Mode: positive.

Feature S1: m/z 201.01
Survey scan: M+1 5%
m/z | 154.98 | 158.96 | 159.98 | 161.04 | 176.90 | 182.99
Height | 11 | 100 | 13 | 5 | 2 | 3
Reads as inorganic or metal-containing ion. Retention time: 3.5 min. Collision energy 35.

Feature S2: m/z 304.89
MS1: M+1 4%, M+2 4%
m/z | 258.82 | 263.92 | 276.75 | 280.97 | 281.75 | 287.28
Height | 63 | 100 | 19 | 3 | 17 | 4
Reads as inorganic or metal-containing ion. Retention time: 3.5 min. Collision energy 35.

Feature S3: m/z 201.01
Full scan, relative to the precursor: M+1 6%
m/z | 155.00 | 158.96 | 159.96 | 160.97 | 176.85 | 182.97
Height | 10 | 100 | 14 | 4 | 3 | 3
Reads as inorganic or metal-containing ion. A better scan would help confirm this. Retention time: 3.6 min. Collision energy 35.

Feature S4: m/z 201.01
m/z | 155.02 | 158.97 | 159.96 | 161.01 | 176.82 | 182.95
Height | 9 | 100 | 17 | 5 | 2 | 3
Reads as inorganic or metal-containing ion. A better scan would help confirm this. The spectrum may be mixed. Retention time: 3.5 min. Collision energy 35.

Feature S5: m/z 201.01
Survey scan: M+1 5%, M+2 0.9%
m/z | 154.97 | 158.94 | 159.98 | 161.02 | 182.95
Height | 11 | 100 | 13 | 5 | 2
Reads as inorganic or metal-containing ion. Retention time: 3.4 min. Collision energy 35.

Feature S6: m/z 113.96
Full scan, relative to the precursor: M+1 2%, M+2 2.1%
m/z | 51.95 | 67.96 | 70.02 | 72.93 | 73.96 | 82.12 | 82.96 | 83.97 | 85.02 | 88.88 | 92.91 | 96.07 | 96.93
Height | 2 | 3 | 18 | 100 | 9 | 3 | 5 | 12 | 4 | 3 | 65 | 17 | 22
Reads as inorganic or metal-containing ion. Retention time: 3.3 min. Collision energy 35.

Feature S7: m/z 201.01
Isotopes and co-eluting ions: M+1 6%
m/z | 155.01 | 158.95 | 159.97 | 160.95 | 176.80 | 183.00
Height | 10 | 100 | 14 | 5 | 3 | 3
Reads as inorganic or metal-containing ion. Retention time: 3.5 min. Collision energy 35.

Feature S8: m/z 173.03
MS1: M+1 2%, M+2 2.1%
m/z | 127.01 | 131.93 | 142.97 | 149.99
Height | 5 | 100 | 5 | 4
Reads as inorganic or metal-containing ion. Retention time: 3.7 min. Collision energy 35.

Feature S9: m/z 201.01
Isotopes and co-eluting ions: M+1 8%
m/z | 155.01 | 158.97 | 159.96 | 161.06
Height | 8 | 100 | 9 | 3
Reads as inorganic or metal-containing ion. A better scan would help confirm this. Retention time: 3.4 min. Collision energy 35.

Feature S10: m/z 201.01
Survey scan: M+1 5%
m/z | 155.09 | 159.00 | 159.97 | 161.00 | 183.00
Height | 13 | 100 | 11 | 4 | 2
Reads as inorganic or metal-containing ion. A better scan would help confirm this. Retention time: 3.7 min. Collision energy 35.

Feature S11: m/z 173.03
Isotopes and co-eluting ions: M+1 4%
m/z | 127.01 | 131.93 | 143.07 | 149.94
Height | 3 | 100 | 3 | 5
Reads as inorganic or metal-containing ion. Retention time: 3.4 min. Collision energy 35.

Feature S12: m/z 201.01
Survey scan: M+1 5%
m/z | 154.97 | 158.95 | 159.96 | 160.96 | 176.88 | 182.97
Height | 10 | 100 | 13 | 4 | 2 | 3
Reads as inorganic or metal-containing ion. Retention time: 3.7 min. Collision energy 35.

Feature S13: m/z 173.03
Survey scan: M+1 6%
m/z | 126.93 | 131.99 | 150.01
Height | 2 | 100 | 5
Reads as inorganic or metal-containing ion. Retention time: 3.4 min. Collision energy 35.

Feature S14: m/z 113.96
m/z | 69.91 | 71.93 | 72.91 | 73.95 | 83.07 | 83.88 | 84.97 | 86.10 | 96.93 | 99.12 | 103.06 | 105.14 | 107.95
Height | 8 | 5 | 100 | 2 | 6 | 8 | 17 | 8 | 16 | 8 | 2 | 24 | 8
Reads as inorganic or metal-containing ion. Retention time: 3.5 min. Collision energy 35.

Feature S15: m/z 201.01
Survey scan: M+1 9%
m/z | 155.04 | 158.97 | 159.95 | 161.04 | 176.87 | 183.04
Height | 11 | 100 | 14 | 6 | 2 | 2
Reads as inorganic or metal-containing ion. Retention time: 3.6 min. Collision energy 35.

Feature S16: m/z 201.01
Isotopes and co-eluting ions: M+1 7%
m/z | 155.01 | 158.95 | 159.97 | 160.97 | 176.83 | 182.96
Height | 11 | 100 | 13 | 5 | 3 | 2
Reads as inorganic or metal-containing ion. A better scan would help confirm this. Retention time: 3.7 min. Collision energy 35.

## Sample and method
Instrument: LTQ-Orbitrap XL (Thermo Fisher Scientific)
Sample metadata: blank injection
Project: Physcomitrella patens metabolite analysis using stable isotopes
